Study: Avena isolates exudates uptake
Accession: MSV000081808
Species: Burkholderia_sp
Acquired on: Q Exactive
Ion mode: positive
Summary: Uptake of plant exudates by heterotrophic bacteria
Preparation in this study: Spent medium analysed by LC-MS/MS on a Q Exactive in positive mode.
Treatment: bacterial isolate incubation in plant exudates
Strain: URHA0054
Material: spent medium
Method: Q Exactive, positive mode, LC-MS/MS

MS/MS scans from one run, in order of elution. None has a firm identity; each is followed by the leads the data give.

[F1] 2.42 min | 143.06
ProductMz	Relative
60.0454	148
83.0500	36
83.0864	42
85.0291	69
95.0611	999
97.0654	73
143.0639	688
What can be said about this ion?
Small ions: 97.0654 C6H9O+, 95.0611 C5H7N2+, 85.0291 C4H5O2+.

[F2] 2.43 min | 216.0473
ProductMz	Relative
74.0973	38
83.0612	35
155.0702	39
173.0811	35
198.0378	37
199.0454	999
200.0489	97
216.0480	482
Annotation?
Unknown.

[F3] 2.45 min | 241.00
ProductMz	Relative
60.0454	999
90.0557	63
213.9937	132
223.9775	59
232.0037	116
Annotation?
No confident match or formula.

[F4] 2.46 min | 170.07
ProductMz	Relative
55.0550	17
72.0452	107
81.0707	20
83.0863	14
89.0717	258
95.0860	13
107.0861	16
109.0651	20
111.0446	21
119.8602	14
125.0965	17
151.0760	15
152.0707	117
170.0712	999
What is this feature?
Small ions: 107.0861 C8H11+, 89.0717 C3H9N2O+.

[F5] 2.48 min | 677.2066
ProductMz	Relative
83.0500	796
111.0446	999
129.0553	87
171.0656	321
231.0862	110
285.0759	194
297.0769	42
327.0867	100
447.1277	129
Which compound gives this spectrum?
Small ions: 83.0500 C5H7O+.

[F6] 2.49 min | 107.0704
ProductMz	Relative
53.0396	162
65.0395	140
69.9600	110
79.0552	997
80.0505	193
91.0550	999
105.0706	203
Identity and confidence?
Unassigned.

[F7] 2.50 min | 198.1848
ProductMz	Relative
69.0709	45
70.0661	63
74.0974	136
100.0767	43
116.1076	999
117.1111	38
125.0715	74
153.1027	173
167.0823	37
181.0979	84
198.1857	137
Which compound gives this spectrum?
Small ions: 116.1076 C6H14NO+, 74.0974 C4H12N+, 70.0661 C4H8N+.

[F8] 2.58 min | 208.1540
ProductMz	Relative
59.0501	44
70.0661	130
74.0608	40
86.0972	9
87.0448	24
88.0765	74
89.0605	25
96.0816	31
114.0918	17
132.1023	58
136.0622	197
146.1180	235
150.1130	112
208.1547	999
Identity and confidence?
Small ions: 150.1130 C6H16NO3+, 89.0605 C4H9O2+, 88.0765 C4H10NO+, 74.0608 C3H8NO+, 59.0501 C3H7O+.

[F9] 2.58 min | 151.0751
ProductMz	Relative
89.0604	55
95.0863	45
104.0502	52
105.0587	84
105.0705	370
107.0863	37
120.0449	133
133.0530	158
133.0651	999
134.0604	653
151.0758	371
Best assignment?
Small ions: 105.0705 C8H9+, 104.0502 C7H6N+, 89.0604 C4H9O2+.

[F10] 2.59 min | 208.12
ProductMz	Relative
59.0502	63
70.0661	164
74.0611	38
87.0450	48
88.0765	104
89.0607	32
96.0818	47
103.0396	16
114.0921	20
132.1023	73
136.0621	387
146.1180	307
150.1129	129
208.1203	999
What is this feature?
Small ions: 150.1129 C6H16NO3+, 114.0921 C6H12NO+, 89.0607 C4H9O2+, 88.0765 C4H10NO+, 87.0450 C4H7O2+, 74.0611 C3H8NO+, 70.0661 C4H8N+, 59.0502 C3H7O+.

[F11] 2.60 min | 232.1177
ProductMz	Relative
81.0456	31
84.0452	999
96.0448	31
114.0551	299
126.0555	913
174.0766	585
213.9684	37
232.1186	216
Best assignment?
Small ions: 114.0551 C5H8NO2+, 84.0452 C4H6NO+.

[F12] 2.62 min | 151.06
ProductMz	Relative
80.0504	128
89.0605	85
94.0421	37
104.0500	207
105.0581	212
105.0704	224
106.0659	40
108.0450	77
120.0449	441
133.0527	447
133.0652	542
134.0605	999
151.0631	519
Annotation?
Small ions: 105.0704 C8H9+, 89.0605 C4H9O2+.

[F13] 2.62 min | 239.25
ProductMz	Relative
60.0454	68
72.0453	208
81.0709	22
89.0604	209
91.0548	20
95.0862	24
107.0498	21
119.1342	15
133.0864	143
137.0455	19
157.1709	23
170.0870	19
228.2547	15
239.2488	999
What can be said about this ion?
Small ions: 157.1709 C9H21N2+, 95.0862 C7H11+, 81.0709 C6H9+.

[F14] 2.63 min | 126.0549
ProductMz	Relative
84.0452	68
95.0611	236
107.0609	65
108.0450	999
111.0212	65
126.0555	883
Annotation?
Small ions: 108.0450 C6H6NO+, 84.0452 C4H6NO+.

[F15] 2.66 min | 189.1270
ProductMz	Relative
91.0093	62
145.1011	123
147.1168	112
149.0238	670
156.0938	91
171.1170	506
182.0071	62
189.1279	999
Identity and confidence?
Small ions: 171.1170 C13H15+, 147.1168 C11H15+, 145.1011 C11H13+.

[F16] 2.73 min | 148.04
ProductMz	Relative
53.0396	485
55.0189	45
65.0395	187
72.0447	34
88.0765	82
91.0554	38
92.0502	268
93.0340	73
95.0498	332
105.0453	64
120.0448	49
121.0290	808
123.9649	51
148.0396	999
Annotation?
Small ions: 93.0340 C6H5O+, 92.0502 C6H6N+, 65.0395 C5H5+, 55.0189 C3H3O+, 53.0396 C4H5+.

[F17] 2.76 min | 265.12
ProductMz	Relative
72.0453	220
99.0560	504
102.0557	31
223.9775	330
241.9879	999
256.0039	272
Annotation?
Small ions: 99.0560 C4H7N2O+, 72.0453 C3H6NO+.

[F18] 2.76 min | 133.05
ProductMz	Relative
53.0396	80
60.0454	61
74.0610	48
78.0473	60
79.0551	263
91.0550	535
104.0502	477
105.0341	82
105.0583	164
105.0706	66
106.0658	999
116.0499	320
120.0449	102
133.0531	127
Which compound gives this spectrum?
Small ions: 79.0551 C6H7+, 60.0454 C2H6NO+, 53.0396 C4H5+.

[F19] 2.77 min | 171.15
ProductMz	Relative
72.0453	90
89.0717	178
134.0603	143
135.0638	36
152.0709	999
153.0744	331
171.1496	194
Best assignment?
Small ions: 89.0717 C3H9N2O+, 72.0453 C3H6NO+.

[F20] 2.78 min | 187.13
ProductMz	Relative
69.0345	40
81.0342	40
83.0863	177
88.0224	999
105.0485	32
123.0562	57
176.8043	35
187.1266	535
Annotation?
Not annotated.

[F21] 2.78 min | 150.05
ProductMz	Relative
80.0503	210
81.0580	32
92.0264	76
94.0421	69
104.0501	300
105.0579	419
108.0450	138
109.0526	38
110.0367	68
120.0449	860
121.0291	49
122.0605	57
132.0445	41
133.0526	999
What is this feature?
Unassigned.

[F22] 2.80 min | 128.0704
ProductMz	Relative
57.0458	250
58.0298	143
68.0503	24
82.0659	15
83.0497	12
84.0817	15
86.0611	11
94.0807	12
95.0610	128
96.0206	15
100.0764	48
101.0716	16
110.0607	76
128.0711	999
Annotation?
Small ions: 110.0607 C6H8NO+, 100.0764 C5H10NO+, 84.0817 C5H10N+, 82.0659 C5H8N+, 68.0503 C4H6N+, 58.0298 C2H4NO+, 57.0458 C2H5N2+.

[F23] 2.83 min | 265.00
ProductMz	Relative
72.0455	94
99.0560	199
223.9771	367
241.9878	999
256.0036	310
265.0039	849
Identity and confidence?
No confident match or formula.

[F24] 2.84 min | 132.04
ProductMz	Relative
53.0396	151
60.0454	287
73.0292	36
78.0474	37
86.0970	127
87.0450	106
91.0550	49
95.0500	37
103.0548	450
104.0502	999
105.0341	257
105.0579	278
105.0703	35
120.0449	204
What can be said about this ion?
Small ions: 60.0454 C2H6NO+.

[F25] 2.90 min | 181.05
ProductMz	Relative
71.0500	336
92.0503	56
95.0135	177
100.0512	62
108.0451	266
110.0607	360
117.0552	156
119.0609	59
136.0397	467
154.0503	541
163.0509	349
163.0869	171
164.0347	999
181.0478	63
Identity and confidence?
Small ions: 117.0552 C5H9O3+, 108.0451 C6H6NO+, 95.0135 C5H3O2+, 71.0500 C4H7O+.

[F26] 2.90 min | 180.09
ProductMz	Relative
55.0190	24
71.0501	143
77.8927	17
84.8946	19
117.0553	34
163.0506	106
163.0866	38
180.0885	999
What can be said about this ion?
Small ions: 71.0501 C4H7O+.

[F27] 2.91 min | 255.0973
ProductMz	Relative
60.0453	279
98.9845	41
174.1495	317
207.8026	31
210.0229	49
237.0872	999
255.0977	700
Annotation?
Small ions: 60.0453 C2H6NO+.

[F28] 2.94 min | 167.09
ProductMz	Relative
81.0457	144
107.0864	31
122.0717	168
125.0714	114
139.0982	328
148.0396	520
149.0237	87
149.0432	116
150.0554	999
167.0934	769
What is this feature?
No annotation.

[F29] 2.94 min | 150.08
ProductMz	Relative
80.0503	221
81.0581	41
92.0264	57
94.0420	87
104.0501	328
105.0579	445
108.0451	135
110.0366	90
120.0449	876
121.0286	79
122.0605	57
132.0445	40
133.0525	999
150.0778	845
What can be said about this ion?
Small ions: 108.0451 C6H6NO+, 104.0501 C7H6N+, 80.0503 C5H6N+.
